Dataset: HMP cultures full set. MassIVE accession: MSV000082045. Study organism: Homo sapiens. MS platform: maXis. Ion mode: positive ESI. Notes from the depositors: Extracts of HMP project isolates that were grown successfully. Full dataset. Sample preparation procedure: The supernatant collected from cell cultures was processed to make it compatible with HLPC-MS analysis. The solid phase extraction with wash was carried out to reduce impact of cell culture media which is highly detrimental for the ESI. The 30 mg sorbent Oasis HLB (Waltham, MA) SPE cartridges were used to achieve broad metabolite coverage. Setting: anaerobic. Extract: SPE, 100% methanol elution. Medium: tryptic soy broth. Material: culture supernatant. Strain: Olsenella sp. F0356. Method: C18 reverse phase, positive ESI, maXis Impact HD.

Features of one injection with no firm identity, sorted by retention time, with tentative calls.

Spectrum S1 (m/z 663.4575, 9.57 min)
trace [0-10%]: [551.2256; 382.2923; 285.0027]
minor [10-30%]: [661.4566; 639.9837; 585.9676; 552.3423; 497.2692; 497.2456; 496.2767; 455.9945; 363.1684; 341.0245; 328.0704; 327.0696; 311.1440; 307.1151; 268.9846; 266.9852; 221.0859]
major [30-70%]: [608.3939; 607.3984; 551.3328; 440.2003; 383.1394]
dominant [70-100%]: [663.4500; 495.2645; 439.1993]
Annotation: Ion formula probably C42H64O4P+.

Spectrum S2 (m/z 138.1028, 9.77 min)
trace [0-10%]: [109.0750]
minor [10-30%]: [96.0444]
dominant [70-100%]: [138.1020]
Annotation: Ion formula probably C7H12N3+. This scan alone may not settle the call.

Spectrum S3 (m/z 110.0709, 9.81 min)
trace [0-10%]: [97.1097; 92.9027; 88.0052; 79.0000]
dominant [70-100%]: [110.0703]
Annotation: Ion formula probably C5H8N3+.

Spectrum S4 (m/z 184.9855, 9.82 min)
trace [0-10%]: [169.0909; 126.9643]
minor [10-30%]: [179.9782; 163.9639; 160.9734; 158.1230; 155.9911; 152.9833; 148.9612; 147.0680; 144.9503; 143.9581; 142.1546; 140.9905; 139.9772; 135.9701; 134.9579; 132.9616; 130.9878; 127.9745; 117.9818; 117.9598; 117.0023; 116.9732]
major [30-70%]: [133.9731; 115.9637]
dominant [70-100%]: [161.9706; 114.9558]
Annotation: Likely inorganic or metal-containing ion.

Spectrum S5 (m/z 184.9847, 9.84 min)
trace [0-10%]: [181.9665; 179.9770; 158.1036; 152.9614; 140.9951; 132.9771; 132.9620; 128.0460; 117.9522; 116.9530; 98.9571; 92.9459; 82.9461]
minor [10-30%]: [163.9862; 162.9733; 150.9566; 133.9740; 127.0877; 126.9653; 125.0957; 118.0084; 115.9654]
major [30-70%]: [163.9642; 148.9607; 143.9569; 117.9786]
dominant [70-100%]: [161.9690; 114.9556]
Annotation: Likely inorganic or metal-containing ion.

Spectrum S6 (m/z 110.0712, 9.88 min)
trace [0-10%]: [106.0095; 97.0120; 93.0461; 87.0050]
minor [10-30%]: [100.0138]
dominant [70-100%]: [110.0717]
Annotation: Ion formula probably C5H8N3+. This scan alone may not settle the call.

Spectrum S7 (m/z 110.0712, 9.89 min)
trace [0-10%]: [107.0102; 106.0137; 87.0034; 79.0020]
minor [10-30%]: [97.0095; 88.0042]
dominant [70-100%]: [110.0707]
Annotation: Likely formula C5H7N3 ([M+H]+, ion C5H8N3+).

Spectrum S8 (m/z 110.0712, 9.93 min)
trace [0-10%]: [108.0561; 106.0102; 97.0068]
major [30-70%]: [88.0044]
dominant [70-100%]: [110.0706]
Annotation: Ion formula probably C5H8N3+.

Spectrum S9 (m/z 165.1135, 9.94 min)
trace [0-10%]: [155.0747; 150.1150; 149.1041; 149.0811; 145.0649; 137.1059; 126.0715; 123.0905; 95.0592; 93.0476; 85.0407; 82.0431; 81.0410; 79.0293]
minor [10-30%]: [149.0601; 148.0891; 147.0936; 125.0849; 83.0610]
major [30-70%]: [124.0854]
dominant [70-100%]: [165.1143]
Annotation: The ion is C8H13N4+. This scan alone may not settle the call.

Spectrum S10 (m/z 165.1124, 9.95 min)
trace [0-10%]: [149.0849; 147.0936; 138.0987; 138.0764; 135.9695; 125.1036; 123.0918 [C7H11N2+ (CH2N2 lost)]; 123.0409; 111.0937; 97.0751 [C5H9N2+ (C3H4N2 lost)]; 84.0400; 80.9429]
minor [10-30%]: [148.0834; 125.0800; 84.0563 [C3H6N3+ (C5H7N lost)]; 83.0601 [C4H7N2+ (C4H6N2 lost)]]
major [30-70%]: [124.0861 [C6H10N3+ (C2H3N lost)]]
dominant [70-100%]: [165.1129 [precursor]]
Annotation: Ion formula probably C8H13N4+. This scan alone may not settle the call.

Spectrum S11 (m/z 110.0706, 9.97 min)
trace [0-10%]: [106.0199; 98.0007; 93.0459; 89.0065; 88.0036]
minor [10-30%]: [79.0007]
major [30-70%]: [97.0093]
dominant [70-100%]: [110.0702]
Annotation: The ion is C5H8N3+. This scan alone may not settle the call.

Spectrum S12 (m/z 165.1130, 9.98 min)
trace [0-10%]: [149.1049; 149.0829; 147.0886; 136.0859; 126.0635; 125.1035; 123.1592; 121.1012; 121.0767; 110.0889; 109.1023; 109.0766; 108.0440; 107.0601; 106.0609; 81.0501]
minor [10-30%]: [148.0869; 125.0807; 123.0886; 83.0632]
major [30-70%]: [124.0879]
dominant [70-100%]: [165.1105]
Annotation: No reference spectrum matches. No formula scored well. Precursor loses NH3 to 148.0869. By mass alone: 121.1012 C9H13+, 109.0766 C6H9N2+.

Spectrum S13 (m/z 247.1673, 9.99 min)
trace [0-10%]: [247.1651 [precursor]; 230.0967; 206.1324; 201.7645; 190.1512; 166.1108; 165.1175; 164.0802; 162.1189; 160.0928; 133.0665; 125.0909; 107.9677]
minor [10-30%]: [148.0854 [C8H10N3+ (C4H9N3 lost)]; 124.0628; 107.0601 [C6H7N2+]]
dominant [70-100%]: [124.0864 [C6H10N3+]]
Annotation: Ion formula probably C12H19N6+. This scan alone may not settle the call.
